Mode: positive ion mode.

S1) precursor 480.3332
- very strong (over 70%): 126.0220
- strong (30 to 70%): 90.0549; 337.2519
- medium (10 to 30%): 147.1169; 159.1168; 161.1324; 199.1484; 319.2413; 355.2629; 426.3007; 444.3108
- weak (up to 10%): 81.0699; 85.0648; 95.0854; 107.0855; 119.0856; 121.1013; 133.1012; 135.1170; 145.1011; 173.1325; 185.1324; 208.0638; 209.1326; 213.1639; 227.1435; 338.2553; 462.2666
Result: Likely formula C27H45NO6 ([M+H]+, ion C27H46NO6+). Class: Steroids and steroid derivatives. Retention 3.6 min.
Fragment ions: m/z 444.3108 C27H42NO4+ loss of 2 H2O; m/z 426.3007 C27H40NO3+ loss of 3 H2O; m/z 355.2629 C24H35O2+; m/z 337.2519 C24H33O+; m/z 319.2413 C24H31+; m/z 227.1435 C16H19O+; m/z 213.1639 C16H21+; m/z 209.1326 C16H17+; m/z 199.1484 C15H19+; m/z 185.1324 C14H17+; m/z 173.1325 C13H17+; m/z 161.1324 C12H17+; m/z 159.1168 C12H15+; m/z 147.1169 C11H15+; m/z 145.1011 C11H13+; m/z 135.1170 C10H15+; m/z 133.1012 C10H13+; m/z 121.1013 C9H13+; m/z 119.0856 C9H11+; m/z 107.0855 C8H11+; m/z 95.0854 C7H11+; m/z 90.0549 C3H8NO2+; m/z 85.0648 C5H9O+; m/z 81.0699 C6H9+

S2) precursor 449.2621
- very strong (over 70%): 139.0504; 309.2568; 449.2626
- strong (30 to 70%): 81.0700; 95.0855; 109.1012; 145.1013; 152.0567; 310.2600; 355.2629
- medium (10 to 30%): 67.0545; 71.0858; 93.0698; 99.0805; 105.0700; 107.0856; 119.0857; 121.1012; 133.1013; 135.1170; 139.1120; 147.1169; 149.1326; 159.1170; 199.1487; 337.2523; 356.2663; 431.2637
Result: Small ions: 159.1170 C12H15+, 149.1326 C11H17+, 147.1169 C11H15+, 145.1013 C11H13+, 135.1170 C10H15+, 133.1013 C10H13+, 121.1012 C9H13+, 119.0857 C9H11+, 109.1012 C8H13+, 107.0856 C8H11+, 105.0700 C8H9+, 95.0855 C7H11+, 93.0698 C7H9+, 81.0700 C6H9+, 71.0858 C5H11+, 67.0545 C5H7+. No confident formula. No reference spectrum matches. Retention 4.2 min.

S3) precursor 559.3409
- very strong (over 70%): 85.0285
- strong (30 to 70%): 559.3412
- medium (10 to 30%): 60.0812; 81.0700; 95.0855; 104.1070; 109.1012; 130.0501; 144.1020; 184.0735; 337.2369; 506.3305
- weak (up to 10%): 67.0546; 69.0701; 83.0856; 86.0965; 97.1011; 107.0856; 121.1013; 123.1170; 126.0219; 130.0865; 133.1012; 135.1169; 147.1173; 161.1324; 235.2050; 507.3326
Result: Small ions: 161.1324 C12H17+, 147.1173 C11H15+, 135.1169 C10H15+, 133.1012 C10H13+, 130.0501 C5H8NO3+, 123.1170 C9H15+, 121.1013 C9H13+, 109.1012 C8H13+, 107.0856 C8H11+, 104.1070 C5H14NO+, 97.1011 C7H13+, 95.0855 C7H11+, 86.0965 C5H12N+, 85.0285 C4H5O2+, 83.0856 C6H11+, 81.0700 C6H9+, 69.0701 C5H9+, 67.0546 C5H7+, 60.0812 C3H10N+. No confident formula. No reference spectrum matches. Retention 4.8 min.

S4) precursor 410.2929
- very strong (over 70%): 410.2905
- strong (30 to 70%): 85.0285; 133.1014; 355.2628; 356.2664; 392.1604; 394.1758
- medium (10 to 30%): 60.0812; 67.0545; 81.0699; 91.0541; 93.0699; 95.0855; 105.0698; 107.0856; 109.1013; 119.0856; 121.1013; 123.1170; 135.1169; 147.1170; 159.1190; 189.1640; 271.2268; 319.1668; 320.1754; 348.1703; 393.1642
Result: Tentative composition C23H40NO5+. A better scan would help confirm this. Retention 4.6 min.
Fragment ions: m/z 410.2905 precursor; m/z 271.2268 C16H31O3+; m/z 189.1640 C14H21+; m/z 147.1170 C11H15+; m/z 135.1169 C10H15+; m/z 133.1014 C10H13+; m/z 123.1170 C9H15+; m/z 121.1013 C9H13+; m/z 119.0856 C9H11+; m/z 109.1013 C8H13+; m/z 107.0856 C8H11+; m/z 105.0698 C8H9+; m/z 95.0855 C7H11+; m/z 93.0699 C7H9+; m/z 91.0541 C7H7+; m/z 85.0285 C4H5O2+; m/z 81.0699 C6H9+; m/z 67.0545 C5H7+; m/z 60.0812 C3H10N+

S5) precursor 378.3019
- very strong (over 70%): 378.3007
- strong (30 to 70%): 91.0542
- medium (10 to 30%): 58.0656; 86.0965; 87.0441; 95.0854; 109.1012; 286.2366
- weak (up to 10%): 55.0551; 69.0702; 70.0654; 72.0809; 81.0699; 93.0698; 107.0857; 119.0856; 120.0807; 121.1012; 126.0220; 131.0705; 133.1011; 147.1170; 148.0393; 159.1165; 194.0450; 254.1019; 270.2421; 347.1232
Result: Tentative composition C23H40NO3+. Retention 3.5 min.
Fragment ions: m/z 378.3007 precursor; m/z 286.2366 C16H32NO3+ loss of C7H8; m/z 270.2421 C16H32NO2+; m/z 159.1165 C12H15+; m/z 148.0393 C8H6NO2+; m/z 147.1170 C11H15+; m/z 133.1011 C10H13+; m/z 131.0705 C6H11O3+; m/z 121.1012 C9H13+; m/z 120.0807 C8H10N+; m/z 119.0856 C9H11+; m/z 109.1012 C8H13+; m/z 107.0857 C8H11+; m/z 95.0854 C7H11+; m/z 93.0698 C7H9+; m/z 91.0542 C7H7+; m/z 87.0441 C4H7O2+; m/z 86.0965 C5H12N+; m/z 81.0699 C6H9+; m/z 72.0809 C4H10N+; m/z 70.0654 C4H8N+; m/z 69.0702 C5H9+; m/z 58.0656 C3H8N+; m/z 55.0551 C4H7+

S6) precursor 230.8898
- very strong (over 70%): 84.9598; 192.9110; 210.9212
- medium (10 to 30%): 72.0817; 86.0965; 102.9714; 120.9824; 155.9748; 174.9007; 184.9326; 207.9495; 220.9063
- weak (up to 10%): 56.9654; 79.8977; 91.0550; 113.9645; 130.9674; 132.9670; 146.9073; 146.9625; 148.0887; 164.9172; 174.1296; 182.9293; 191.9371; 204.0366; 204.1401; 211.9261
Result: Likely inorganic or metal-containing ion. Retention 8.0 min.

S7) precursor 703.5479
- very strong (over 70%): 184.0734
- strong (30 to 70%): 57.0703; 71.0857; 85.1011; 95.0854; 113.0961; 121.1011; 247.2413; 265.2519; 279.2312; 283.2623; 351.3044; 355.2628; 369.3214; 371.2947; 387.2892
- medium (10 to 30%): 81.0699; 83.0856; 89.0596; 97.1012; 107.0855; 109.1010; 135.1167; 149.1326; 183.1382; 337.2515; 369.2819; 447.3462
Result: Small ions: 149.1326 C11H17+, 135.1167 C10H15+, 121.1011 C9H13+, 109.1010 C8H13+, 107.0855 C8H11+, 97.1012 C7H13+, 95.0854 C7H11+, 89.0596 C4H9O2+, 85.1011 C6H13+, 83.0856 C6H11+, 81.0699 C6H9+, 71.0857 C5H11+, 57.0703 C4H9+. No confident formula. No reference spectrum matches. Retention 5.5 min.

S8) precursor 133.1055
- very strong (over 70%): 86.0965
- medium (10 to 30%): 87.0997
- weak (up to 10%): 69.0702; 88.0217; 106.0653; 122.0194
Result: Tentative composition C6H14NO2+. What was isolated is the M+1 isotope of that ion. Retention 8.8 min.

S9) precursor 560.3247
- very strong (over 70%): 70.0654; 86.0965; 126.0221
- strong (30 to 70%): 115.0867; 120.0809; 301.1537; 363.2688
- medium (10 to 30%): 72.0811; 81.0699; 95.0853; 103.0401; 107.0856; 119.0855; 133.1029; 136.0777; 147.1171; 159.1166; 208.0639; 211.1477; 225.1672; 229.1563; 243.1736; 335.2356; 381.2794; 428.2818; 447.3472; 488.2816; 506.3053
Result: Neutral losses: C5H8O4 to 428.2818. Small ions: 159.1166 C12H15+, 147.1171 C11H15+, 120.0809 C8H10N+, 119.0855 C9H11+, 115.0867 C5H11N2O+, 107.0856 C8H11+, 95.0853 C7H11+, 86.0965 C5H12N+, 81.0699 C6H9+, 72.0811 C4H10N+, 70.0654 C4H8N+. No confident formula. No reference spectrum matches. Retention 3.4 min.

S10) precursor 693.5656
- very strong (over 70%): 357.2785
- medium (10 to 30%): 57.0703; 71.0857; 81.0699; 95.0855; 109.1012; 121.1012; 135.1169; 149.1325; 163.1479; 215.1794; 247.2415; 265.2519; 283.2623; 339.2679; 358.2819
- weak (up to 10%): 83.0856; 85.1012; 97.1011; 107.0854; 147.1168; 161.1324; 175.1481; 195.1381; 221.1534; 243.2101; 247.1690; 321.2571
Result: Candidate ion formulas, none certain: C42H77O7+ (score 0.64, explains 93%). If right, neutral C42H76O7, [M+H]+. If C42H77O7+: fragments: 357.2785 C24H37O2+, 339.2679 C24H35O+, 321.2571 C24H33+, 283.2623 C18H35O2+, 265.2519 C18H33O+, 247.2415 C18H31+, 247.1690 C16H23O2+, 243.2101 C18H27+, 221.1534 C14H21O2+, 215.1794 C16H23+, 195.1381 C12H19O2+, 175.1481 C13H19+, 163.1479 C12H19+, 161.1324 C12H17+, 149.1325 C11H17+, 147.1168 C11H15+, 135.1169 C10H15+, 121.1012 C9H13+, 109.1012 C8H13+, 107.0854 C8H11+, 97.1011 C7H13+, 95.0855 C7H11+, 85.1012 C6H13+, 83.0856 C6H11+, 81.0699 C6H9+, 71.0857 C5H11+, 57.0703 C4H9+. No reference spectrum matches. Retention 5.5 min.

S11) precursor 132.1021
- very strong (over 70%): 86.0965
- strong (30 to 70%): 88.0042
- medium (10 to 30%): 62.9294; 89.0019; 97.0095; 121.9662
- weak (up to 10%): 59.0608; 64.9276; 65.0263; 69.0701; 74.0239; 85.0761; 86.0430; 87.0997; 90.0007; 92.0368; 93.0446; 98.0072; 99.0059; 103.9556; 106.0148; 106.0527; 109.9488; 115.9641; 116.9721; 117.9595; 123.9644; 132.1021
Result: Likely formula C6H13NO2 ([M+H]+, ion C6H14NO2+). Some main peaks are unassigned, so the spectrum may be mixed. Retention 7.7 min.

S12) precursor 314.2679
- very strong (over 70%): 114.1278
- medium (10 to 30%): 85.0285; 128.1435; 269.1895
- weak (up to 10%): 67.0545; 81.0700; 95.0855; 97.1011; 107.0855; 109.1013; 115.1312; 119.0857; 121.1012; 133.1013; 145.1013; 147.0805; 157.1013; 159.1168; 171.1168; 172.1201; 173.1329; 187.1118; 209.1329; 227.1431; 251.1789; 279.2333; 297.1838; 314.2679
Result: Tentative composition C18H36NO3+. Retention 3.9 min.
Fragment ions: m/z 314.2679 precursor; m/z 171.1168 C13H15+; m/z 159.1168 C12H15+; m/z 157.1013 C12H13+; m/z 147.0805 C10H11O+; m/z 145.1013 C11H13+; m/z 133.1013 C10H13+; m/z 128.1435 C8H18N+; m/z 121.1012 C9H13+; m/z 119.0857 C9H11+; m/z 114.1278 C7H16N+; m/z 109.1013 C8H13+; m/z 107.0855 C8H11+; m/z 95.0855 C7H11+; m/z 85.0285 C4H5O2+; m/z 81.0700 C6H9+

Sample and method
Source: Mus musculus
Acquired on: Q-Exactive
Preparation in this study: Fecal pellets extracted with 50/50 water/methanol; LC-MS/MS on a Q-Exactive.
Sample metadata: setting: On counter; dose: 8 weeks; time: collection 13; treatment: room air control; latitude and longitude as deposited: 32.84 N, 117.26 W; cage: 3; material: feces; medium: high-fat diet; genotype: LDLR knockout; extract: 50/50 water/methanol
Project: Mouse Fecal Metabolites
Tags: Mouse, Fecal, Feces
